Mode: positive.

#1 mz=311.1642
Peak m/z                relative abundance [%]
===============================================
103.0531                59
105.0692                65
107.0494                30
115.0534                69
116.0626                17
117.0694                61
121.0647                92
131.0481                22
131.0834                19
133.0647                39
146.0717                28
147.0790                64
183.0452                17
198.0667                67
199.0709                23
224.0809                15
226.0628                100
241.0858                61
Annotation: Ion formula probably C20H23O3+. Estimated probability 0.72. Retention time: 13.2 min.
Assigned peaks: m/z 103.0531 C8H7+; m/z 105.0692 C8H9+; m/z 107.0494 C7H7O+; m/z 115.0534 C9H7+; m/z 117.0694 C9H9+; m/z 121.0647 C8H9O+; m/z 131.0481 C9H7O+; m/z 133.0647 C9H9O+; m/z 146.0717 C10H10O+•; m/z 147.0790 C10H11O+; m/z 198.0667 C13H10O2+•

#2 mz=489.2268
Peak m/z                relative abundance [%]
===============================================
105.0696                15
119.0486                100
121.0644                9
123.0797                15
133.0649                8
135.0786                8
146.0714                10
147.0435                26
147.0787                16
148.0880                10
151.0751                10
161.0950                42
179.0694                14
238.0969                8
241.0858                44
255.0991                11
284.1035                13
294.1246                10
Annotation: Ion formula probably C30H33O6+. Another ion of the same compound would help confirm this. Estimated probability 0.61. Retention time: 13.2 min.
Assigned peaks: m/z 105.0696 C8H9+; m/z 119.0486 C8H7O+; m/z 121.0644 C8H9O+; m/z 123.0797 C8H11O+; m/z 133.0649 C9H9O+; m/z 147.0435 C9H7O2+; m/z 148.0880 C10H12O+•; m/z 151.0751 C9H11O2+; m/z 161.0950 C11H13O+; m/z 179.0694 C10H11O3+; m/z 284.1035 C17H16O4+•; m/z 294.1246 C19H18O3+•

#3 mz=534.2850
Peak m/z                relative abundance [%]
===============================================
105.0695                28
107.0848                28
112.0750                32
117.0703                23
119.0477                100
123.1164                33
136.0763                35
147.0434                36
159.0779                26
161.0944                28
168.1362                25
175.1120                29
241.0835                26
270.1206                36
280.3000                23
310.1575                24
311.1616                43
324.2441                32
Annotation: Low-mass fragments fit 123.1164 C9H15+, 112.0750 C6H10NO+, 107.0848 C8H11+, 105.0695 C8H9+. Retention time: 13.2 min.

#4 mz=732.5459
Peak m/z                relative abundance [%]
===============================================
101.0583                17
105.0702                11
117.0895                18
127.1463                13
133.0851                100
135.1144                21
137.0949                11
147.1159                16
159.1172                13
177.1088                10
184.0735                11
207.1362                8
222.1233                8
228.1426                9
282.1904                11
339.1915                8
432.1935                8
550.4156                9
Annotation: Ion C36H78NO13+, likely [M+NH4]+ of C36H74O13; structure open. Likely class: Organooxygen compounds. Estimated probability 0.74. Retention time: 13.2 min.
Chance of each structure for C36H74O13 [M+NH4]+: CCCCCCCCCCCCOCCOCCOCCOCCOCCOCCOCCOCCOCCOCCOCCOCCO: 38%; CCCCCCCCCCCCC(O)COCCOCCOCCOCCOCCOCCOCCOCCOCCOCCOCCO: 4%; CCCCCCCOCCOCCOCCOCCOCCOCCOCCOCCOCCOCCOCCOCCOCCCCC: 3%; none of these: 55%
Assigned peaks: m/z 101.0583 C5H9O2+; m/z 105.0702 C8H9+; m/z 117.0895 C6H13O2+; m/z 137.0949 C9H13O+; m/z 147.1159 C11H15+; m/z 207.1362 C13H19O2+; m/z 282.1904 C12H28NO6+

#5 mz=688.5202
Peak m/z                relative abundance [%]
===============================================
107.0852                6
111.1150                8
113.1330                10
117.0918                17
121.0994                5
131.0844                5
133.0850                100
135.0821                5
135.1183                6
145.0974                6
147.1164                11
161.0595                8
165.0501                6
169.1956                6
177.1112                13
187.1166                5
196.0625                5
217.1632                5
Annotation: Ion formula probably C34H74NO12+. Estimated probability 0.57. Retention time: 13.2 min.
Chance of each structure for C34H70O12 [M+NH4]+: CCCCCCCCCCCCOCCOCCOCCOCCOCCOCCOCCOCCOCCOCCOCCO: 13%; CCCCCCCCCOCCOCCOCCOCCOCCOCCOCCOCCOCCOCCOCCOCCC: 3%; none of these: 84%
Assigned peaks: m/z 107.0852 C8H11+; m/z 131.0844 C10H11+; m/z 133.0850 C6H13O3+; m/z 147.1164 C11H15+; m/z 161.0595 C10H9O2+; m/z 177.1112 C8H17O4+

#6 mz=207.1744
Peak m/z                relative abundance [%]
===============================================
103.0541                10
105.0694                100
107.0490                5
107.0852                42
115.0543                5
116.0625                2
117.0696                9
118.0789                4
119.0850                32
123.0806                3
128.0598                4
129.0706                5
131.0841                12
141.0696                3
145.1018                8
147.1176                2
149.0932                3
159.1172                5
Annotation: Ion formula probably C14H23O+. Estimated probability 0.67. Retention time: 13.2 min.
Assigned peaks: m/z 103.0541 C8H7+; m/z 105.0694 C8H9+; m/z 107.0490 C7H7O+; m/z 107.0852 C8H11+; m/z 119.0850 C9H11+

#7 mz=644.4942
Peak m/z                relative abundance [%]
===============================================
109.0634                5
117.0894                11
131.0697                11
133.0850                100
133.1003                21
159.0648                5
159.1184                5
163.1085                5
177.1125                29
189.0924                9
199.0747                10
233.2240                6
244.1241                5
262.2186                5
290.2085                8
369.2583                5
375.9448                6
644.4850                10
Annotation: Low-mass fragments fit 131.0697 C6H11O3+. Retention time: 13.2 min.

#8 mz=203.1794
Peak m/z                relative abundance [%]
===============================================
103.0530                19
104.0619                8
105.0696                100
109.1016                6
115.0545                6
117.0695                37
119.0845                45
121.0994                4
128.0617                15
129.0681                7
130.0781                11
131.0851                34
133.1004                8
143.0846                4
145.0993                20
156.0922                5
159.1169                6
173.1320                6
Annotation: Ion formula probably C15H23+. Estimated probability 0.88. Retention time: 13.2 min.
Assigned peaks: m/z 103.0530 C8H7+; m/z 105.0696 C8H9+; m/z 117.0695 C9H9+; m/z 119.0845 C9H11+; m/z 131.0851 C10H11+; m/z 159.1169 C12H15+; m/z 173.1320 C13H17+

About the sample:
Source: Oldenlandia diffusa
Instrument: 6545 Q-TOF LC/MS
Preparation in this study: 50% ethanol extract; LC-Q-TOF (Agilent 6545), positive ion mode, data-dependent acquisition.
This injection: extract: 50% ethanol; material: herbal medicine (traditional Chinese medicine) extract
Dataset: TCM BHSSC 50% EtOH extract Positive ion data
